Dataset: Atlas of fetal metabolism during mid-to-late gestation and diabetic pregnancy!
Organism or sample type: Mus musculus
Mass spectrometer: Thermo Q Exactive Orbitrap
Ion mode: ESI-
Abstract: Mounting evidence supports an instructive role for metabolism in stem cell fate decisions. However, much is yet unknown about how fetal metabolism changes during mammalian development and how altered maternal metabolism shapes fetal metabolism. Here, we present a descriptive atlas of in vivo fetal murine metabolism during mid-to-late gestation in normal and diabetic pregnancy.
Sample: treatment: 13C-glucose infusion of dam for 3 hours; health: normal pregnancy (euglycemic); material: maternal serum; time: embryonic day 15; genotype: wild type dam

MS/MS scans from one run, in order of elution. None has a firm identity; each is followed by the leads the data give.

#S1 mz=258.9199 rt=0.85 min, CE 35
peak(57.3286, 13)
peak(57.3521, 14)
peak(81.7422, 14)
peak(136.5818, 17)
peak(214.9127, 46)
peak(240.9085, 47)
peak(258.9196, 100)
Reads as inorganic or metal-containing ion.

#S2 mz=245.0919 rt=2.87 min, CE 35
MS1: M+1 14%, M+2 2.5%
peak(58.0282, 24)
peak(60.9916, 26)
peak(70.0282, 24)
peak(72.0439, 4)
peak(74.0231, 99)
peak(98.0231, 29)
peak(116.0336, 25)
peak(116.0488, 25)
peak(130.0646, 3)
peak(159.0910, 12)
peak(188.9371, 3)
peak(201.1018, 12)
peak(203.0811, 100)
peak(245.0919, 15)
Ion formula probably C13H13N2O3-. The call may need more than this one scan. Much of the strong signal is not assigned to this ion.

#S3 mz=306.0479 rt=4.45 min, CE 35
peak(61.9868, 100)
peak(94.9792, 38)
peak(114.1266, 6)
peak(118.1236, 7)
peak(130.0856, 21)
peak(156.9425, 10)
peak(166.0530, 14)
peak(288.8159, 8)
Reads as inorganic or metal-containing ion. The spectrum may be mixed.

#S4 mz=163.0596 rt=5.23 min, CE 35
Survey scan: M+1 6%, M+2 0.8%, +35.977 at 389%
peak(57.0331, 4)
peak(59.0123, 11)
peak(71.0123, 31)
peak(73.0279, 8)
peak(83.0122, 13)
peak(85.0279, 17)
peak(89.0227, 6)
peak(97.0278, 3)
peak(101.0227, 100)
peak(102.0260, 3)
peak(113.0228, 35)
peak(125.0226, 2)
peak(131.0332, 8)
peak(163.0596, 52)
The ion is C6H11O5-. Much of the strong signal is not assigned to this ion.

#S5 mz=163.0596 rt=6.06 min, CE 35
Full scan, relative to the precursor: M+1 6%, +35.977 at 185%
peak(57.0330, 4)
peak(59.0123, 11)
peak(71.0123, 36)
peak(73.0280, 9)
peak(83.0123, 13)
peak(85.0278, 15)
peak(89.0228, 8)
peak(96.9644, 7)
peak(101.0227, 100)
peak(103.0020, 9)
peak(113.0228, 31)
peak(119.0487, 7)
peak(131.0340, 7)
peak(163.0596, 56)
The ion is C6H11O5-. Much of the strong signal is not assigned to this ion.

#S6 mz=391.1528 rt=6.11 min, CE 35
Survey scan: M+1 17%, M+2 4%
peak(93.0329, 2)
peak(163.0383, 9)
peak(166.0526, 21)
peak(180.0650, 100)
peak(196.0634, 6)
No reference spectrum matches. Tentative formulas, best first: C18H24N4O4P- (score 0.27, explains 91%).

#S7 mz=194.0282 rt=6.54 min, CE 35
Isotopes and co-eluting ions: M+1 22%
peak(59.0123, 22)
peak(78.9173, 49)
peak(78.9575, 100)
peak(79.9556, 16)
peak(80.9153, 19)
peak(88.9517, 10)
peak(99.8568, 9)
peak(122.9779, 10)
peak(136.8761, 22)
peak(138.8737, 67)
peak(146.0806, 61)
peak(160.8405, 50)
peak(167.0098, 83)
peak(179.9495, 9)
Reads as inorganic or metal-containing ion.

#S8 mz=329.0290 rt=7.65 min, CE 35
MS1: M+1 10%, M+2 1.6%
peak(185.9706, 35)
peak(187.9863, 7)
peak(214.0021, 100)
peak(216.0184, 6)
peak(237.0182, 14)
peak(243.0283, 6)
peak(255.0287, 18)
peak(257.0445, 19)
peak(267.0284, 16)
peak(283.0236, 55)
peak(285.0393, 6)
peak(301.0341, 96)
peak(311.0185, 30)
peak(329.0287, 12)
Ion formula probably C16H9O8-. The call may need more than this one scan.
Fragment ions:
  m/z 329.0287 precursor
  m/z 301.0341 C15H9O7- (CO lost)
  m/z 285.0393 C15H9O6- (CO2 lost)
  m/z 257.0445 C14H9O5- (C2O3 lost)

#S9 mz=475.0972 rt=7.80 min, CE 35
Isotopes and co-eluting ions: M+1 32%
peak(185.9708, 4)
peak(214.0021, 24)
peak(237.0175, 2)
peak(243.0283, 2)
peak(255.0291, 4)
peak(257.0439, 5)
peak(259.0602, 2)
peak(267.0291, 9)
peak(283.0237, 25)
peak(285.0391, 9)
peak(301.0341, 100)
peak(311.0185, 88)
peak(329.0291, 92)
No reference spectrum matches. No formula scored well.

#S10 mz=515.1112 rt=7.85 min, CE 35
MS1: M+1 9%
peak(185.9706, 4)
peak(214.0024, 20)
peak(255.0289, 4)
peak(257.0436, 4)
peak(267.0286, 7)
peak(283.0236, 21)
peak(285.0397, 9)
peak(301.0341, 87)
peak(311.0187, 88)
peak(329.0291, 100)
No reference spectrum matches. Tentative formulas, best first: C24H23N2O9S- (score 0.13, explains 98%).

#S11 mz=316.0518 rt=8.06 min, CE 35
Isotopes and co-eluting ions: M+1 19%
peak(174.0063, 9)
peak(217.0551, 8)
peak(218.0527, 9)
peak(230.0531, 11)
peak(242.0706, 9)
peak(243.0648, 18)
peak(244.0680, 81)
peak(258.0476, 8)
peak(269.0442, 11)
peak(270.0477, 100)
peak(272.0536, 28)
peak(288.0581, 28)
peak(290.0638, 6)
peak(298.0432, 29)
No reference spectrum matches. No formula scored well. Mass differences fit H2O to 298.0432, CO to 288.0581, CH2O2 to 270.0477, C3H2O3 to 230.0531.

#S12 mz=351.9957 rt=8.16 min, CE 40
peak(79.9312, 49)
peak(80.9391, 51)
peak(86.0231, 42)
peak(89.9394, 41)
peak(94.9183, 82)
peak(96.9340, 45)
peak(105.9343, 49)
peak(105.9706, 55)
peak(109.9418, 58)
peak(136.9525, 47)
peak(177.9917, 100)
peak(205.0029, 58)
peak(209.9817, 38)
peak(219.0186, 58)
Reads as inorganic or metal-containing ion.

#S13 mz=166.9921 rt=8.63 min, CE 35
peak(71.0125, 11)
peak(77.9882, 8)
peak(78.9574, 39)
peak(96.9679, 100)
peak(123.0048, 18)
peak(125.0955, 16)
Reads as inorganic or metal-containing ion. The spectrum may be mixed.

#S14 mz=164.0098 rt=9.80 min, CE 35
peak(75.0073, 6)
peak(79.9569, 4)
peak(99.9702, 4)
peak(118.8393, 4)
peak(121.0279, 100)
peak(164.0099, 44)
Reads as multiply charged ion. Another ion of the same compound would help confirm this.

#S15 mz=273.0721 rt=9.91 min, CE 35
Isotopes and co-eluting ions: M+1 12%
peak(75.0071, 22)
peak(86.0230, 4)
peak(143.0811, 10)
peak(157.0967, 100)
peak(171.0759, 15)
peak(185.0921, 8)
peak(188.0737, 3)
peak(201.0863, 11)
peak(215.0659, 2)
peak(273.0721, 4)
The ion is C10H13N2O7-. Another ion of the same compound would help confirm this. Much of the strong signal is not assigned to this ion.

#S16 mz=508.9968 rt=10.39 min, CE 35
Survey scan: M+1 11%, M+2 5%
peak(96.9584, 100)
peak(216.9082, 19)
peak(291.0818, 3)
Reads as inorganic or metal-containing ion.

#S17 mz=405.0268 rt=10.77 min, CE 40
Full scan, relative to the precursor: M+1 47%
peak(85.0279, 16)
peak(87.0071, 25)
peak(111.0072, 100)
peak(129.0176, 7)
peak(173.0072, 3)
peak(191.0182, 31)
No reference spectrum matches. No formula scored well.

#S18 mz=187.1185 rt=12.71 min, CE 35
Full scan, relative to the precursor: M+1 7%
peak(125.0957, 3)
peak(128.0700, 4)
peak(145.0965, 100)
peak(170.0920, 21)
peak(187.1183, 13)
Tentatively Homoarginine, N=C(N)NCCCCC(N)C(=O)O (C7H16N4O2, [M-H]-). Much of the strong signal is not assigned to this ion.

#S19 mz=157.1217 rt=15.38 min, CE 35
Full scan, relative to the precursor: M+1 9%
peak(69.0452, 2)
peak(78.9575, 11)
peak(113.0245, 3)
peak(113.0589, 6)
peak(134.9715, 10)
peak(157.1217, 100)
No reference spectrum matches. No formula scored well.

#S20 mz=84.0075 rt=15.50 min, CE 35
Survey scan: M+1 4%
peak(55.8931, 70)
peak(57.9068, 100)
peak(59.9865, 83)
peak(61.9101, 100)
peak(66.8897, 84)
Reads as inorganic or metal-containing ion.

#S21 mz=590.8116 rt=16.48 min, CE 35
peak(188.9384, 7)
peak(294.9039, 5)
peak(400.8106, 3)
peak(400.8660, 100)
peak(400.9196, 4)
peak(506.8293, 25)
Reads as inorganic or metal-containing ion.

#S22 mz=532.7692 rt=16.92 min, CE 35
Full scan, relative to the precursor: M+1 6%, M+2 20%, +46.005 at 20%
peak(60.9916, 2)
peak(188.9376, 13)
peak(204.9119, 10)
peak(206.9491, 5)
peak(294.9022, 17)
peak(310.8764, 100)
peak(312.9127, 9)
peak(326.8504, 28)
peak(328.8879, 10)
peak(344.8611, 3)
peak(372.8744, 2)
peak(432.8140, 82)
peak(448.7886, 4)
Reads as inorganic or metal-containing ion.

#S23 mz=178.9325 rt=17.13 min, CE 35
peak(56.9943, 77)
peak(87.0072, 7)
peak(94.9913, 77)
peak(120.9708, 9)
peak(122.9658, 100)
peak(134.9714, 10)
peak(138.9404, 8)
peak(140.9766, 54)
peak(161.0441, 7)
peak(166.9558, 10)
Reads as inorganic or metal-containing ion. A better scan would help confirm this.

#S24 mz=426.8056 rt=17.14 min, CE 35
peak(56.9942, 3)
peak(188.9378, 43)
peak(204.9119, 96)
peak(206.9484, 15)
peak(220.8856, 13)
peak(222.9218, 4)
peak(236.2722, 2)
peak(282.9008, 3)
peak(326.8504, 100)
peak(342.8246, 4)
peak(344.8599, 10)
Reads as inorganic or metal-containing ion.

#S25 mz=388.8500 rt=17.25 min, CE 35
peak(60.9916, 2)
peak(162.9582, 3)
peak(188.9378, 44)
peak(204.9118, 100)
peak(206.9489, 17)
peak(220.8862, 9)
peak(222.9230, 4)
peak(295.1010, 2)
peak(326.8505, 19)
Reads as inorganic or metal-containing ion.

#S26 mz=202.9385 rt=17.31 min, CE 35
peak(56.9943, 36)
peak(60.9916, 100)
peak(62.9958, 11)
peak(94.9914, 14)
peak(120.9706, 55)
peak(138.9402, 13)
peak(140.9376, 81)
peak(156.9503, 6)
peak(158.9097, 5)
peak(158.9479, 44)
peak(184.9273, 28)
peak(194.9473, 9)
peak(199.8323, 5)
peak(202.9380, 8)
Reads as inorganic or metal-containing ion.

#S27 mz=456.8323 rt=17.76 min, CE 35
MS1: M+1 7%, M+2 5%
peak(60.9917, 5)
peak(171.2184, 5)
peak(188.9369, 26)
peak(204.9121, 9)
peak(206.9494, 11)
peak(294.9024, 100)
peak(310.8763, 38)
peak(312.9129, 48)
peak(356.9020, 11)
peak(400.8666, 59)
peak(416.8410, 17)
Reads as inorganic or metal-containing ion.

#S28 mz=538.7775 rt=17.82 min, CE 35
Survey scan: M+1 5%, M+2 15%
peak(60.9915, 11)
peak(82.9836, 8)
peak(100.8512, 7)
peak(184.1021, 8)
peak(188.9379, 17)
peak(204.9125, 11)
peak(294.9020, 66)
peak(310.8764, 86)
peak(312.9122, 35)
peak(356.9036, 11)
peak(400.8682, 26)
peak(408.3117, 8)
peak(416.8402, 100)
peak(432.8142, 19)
Reads as inorganic or metal-containing ion.

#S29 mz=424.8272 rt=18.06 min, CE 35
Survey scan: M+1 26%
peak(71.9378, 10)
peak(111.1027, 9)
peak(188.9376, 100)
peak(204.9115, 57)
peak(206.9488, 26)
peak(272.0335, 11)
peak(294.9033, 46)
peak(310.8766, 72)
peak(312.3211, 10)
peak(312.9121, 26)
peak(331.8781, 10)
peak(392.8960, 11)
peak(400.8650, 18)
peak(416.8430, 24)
Reads as inorganic or metal-containing ion.
